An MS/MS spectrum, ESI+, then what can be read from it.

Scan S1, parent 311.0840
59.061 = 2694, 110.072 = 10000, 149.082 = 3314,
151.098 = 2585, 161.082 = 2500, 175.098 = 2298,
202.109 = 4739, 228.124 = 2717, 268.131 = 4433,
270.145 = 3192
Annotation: Low-mass fragments fit 59.061 C2H7N2+. Eluted at 11.9 min.

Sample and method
Source given for the study: chemicals
Mass spectrometer: Q Exactive Plus
Setting: Metal surface
Dose: 0.1 uM
Material: carnitine
Time: 45 min
Data set: Swabbing Project Massive Documents data
